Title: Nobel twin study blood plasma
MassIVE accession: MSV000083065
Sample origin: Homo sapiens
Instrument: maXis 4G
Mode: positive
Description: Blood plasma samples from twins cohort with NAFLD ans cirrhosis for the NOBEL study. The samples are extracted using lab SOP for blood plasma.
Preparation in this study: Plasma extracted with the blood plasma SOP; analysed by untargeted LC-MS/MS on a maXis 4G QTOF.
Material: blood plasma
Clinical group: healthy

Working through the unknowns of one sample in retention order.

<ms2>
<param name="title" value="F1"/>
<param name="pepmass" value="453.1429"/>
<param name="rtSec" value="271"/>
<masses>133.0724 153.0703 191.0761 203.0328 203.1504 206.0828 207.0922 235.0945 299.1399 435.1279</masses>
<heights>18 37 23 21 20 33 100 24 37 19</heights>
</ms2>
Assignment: Likely formula C22H21ClN6O3 ([M+H]+, ion C22H22ClN6O3+).

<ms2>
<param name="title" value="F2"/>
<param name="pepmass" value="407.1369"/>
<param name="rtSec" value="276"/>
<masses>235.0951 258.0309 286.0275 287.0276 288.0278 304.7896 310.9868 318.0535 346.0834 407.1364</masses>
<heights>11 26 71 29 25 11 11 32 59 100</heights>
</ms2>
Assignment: Best ion formula, uncertain: C20H24ClN2O5+.

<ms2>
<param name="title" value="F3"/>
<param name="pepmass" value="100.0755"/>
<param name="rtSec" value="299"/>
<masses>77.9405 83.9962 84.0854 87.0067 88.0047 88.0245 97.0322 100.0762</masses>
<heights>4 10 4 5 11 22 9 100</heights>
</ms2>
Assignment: Best ion formula, uncertain: C5H10NO+. This scan alone may not settle the call.

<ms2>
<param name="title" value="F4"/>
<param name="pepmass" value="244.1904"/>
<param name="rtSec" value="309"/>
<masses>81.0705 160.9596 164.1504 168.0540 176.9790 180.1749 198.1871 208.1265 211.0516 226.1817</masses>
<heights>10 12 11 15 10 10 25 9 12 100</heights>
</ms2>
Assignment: The ion is C13H26NO3+.

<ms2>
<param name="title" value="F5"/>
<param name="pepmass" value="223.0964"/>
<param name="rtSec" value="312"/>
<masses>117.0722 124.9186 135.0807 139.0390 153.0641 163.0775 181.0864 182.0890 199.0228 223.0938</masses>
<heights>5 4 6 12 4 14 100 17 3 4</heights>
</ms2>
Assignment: Losses from the precursor: C2H2O to 181.0864. The ion is C12H15O4+. This scan alone may not settle the call.
Candidates for C12H16O5 [M+H-H2O]+, with the chance of each: CMPF, CCCc1oc(CCC(=O)O)c(C(=O)O)c1C: 0.30; none of these: 0.70

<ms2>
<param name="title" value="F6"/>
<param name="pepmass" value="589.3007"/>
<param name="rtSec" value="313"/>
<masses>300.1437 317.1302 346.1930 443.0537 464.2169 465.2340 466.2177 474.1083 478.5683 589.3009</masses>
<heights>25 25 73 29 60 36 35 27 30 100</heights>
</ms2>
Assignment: The ion is C33H41N4O6+. This scan alone may not settle the call.

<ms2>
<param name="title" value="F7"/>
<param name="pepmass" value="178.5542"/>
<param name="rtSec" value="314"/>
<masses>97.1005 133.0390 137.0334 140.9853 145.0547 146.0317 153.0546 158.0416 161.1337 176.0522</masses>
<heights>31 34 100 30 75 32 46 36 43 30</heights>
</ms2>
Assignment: Formula: undetermined. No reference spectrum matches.

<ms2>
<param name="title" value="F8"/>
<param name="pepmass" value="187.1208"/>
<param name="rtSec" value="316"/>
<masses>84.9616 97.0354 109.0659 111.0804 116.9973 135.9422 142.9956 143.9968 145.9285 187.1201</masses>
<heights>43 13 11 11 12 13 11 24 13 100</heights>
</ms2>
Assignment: The ion is C10H16N2Na+. This ion alone may not settle the call. Some main peaks are unassigned, so the spectrum may be mixed.

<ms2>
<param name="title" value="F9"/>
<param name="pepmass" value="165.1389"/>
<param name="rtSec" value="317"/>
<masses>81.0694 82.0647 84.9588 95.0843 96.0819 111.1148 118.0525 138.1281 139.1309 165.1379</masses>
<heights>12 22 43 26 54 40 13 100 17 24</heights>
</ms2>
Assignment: Losses from the precursor: HCN to 138.1281. The ion is C10H17N2+. This scan alone may not settle the call.

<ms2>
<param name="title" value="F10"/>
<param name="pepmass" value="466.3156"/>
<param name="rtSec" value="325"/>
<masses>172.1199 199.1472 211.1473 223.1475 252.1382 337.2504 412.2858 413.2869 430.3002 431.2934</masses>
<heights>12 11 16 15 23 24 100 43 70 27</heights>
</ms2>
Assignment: Tentatively glycocholic acid, CC(CCC(=O)NCC(=O)O)C1CCC2C3C(O)CC4CC(O)CCC4(C)C3CC(O)C12C or a related isomer (C26H43NO6, [M+H]+).

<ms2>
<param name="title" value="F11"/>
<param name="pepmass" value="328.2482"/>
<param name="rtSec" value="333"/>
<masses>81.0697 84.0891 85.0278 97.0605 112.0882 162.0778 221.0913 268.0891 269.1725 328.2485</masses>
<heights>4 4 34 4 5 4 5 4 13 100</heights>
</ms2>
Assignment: The ion is C18H34NO4+.

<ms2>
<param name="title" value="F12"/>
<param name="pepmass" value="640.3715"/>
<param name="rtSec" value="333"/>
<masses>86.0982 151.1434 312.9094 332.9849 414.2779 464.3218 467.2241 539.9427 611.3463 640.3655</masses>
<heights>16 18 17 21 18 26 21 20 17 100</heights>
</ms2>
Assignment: Best ion formula, uncertain: C33H54NO11+. This scan alone may not settle the call.

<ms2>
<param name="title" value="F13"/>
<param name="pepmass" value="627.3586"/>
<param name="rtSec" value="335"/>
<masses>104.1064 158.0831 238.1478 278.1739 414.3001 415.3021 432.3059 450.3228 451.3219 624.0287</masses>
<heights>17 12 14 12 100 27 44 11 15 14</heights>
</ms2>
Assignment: Small ions: 104.1064 C5H14NO+. Formula: undetermined. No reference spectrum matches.

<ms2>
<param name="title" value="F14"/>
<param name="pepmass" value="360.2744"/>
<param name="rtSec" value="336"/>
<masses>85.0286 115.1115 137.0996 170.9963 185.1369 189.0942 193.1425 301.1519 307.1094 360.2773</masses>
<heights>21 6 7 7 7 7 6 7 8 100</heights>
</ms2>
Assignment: Small ions: 115.1115 C7H15O+, 85.0286 C4H5O2+. Formula: undetermined. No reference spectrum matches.

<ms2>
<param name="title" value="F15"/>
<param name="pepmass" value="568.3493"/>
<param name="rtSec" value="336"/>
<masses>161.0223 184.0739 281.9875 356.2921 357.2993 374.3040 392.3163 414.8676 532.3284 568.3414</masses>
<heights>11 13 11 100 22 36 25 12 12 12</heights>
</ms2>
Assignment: Losses from the precursor: 2 H2O to 532.3284, C6H8O6 to 392.3163. Best ion formula, uncertain: C30H50NO9+. This scan alone may not settle the call.

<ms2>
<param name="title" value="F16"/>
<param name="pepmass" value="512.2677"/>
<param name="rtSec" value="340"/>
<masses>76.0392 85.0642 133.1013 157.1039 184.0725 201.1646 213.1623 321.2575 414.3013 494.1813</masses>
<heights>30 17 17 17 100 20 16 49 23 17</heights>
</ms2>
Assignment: Small ions: 133.1013 C10H13+, 76.0392 C2H6NO2+. Formula: undetermined. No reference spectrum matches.

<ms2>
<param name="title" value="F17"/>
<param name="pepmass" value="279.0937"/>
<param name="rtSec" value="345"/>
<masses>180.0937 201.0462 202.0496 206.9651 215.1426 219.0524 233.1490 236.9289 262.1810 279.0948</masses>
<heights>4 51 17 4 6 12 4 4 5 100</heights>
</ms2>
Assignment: Losses from the precursor: C6H6 to 201.0462. Tentatively Triphenylphosphine oxide, O=P(c1ccccc1)(c1ccccc1)c1ccccc1 (C18H15OP, [M+H]+). Likely class: Benzene and substituted derivatives.
Candidates for C18H15OP [M+H]+, with the chance of each: Triphenylphosphine oxide, O=P(c1ccccc1)(c1ccccc1)c1ccccc1: 0.56; none of these: 0.44

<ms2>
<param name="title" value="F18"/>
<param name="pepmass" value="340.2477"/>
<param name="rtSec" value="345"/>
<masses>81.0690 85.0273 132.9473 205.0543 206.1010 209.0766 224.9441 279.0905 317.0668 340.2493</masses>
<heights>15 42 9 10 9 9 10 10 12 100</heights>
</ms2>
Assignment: The ion is C19H34NO4+. This scan alone may not settle the call.

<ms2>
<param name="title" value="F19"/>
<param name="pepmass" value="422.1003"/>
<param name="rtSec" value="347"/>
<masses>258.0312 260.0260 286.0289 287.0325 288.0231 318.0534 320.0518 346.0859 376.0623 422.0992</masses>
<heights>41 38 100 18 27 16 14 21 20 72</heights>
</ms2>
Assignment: Tentatively O-Des[2-aminoethyl]-O-carboxymethyl dehydroamlodipine, CCOC(=O)c1c(COCC(=O)O)nc(C)c(C(=O)OC)c1-c1ccccc1Cl (C20H20ClNO7, [M+H]+).

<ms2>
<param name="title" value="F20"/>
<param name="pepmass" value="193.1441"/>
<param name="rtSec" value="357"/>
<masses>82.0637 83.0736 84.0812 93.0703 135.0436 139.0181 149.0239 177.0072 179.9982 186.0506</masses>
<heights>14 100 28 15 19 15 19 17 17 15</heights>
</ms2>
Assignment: Small ions: 84.0812 C5H10N+. Formula: undetermined. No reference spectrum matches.

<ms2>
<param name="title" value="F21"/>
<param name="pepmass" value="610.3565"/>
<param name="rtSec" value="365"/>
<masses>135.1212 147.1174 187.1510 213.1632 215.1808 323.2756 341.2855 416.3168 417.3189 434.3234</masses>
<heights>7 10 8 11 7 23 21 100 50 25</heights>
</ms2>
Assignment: Losses from the precursor: C6H8O6 to 434.3234. Best ion formula, uncertain: C32H52NO10+.

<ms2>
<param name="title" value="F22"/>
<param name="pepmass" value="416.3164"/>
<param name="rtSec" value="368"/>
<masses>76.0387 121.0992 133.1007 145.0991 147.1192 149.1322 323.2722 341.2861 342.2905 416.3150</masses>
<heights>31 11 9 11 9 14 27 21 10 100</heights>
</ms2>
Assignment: The ion is C26H42NO3+. Possibly formed in the source.

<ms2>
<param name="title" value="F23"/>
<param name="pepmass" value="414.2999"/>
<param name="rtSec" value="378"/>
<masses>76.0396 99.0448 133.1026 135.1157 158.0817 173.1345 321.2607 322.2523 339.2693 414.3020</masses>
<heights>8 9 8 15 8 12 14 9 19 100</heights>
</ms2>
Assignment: The ion is C26H40NO3+. Possibly formed in the source.

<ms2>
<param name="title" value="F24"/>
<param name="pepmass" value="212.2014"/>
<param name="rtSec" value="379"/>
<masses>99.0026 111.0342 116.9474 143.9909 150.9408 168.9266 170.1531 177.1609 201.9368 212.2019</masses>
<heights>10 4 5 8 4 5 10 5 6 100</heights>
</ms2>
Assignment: The ion is C13H26NO+. This scan alone may not settle the call.

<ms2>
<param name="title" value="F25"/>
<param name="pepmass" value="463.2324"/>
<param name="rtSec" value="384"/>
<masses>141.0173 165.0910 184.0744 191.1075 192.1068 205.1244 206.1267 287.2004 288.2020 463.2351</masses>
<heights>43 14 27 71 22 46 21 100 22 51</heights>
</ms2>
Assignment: Losses from the precursor: C6H8O6 to 287.2004. Best ion formula, uncertain: C25H35O8+. This scan alone may not settle the call.

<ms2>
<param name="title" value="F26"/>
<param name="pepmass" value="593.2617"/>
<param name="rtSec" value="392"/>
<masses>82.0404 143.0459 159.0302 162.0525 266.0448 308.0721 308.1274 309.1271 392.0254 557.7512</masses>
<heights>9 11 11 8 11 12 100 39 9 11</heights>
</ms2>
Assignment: Best ion formula, uncertain: C34H38N2NaO6+. This scan alone may not settle the call.

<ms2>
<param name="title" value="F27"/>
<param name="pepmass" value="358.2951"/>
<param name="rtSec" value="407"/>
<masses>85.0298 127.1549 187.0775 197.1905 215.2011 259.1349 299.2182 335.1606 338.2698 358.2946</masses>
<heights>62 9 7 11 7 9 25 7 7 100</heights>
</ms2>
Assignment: Best ion formula, uncertain: C20H40NO4+.

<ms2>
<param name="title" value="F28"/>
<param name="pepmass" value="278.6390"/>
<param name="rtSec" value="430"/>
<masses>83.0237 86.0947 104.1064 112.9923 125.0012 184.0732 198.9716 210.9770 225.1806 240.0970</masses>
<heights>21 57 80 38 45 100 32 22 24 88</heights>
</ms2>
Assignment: Formula: undetermined. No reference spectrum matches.

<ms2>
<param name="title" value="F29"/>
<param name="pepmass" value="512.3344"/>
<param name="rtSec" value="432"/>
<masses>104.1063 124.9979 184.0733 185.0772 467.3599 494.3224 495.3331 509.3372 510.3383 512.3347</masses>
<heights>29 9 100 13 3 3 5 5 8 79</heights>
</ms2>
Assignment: Tentatively the lipid LPC 16:0;O (C24H50NO8P, [M+H]+).

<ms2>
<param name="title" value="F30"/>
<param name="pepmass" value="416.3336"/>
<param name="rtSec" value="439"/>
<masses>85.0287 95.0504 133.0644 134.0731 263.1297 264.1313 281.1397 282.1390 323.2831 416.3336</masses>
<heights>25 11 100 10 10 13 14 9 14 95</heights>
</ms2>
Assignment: Small ions: 85.0287 C4H5O2+. Formula: undetermined. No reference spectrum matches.

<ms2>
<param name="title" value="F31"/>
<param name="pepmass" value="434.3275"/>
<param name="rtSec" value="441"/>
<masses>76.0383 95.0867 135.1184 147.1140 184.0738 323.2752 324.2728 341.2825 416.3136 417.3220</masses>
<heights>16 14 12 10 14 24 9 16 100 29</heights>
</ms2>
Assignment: The ion is C26H44NO4+.

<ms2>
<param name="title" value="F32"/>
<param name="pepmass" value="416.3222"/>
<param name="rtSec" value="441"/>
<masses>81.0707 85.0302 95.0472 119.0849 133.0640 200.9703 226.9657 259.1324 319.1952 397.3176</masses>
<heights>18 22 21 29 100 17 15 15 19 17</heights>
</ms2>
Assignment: Small ions: 119.0849 C9H11+. Formula: undetermined. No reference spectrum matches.

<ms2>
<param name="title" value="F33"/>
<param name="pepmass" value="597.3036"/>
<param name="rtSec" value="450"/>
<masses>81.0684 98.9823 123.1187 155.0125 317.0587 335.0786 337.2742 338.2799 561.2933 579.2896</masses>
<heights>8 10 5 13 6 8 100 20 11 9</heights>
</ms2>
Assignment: Tentatively the lipid LPI 18:2 (C27H49O12P, [M+H]+). This scan alone may not settle the call.

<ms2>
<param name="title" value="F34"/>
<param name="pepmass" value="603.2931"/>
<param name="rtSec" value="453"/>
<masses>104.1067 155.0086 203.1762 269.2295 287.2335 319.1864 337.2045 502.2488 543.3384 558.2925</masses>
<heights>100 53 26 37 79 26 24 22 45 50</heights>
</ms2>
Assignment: Small ions: 104.1067 C5H14NO+. Formula: undetermined. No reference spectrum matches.
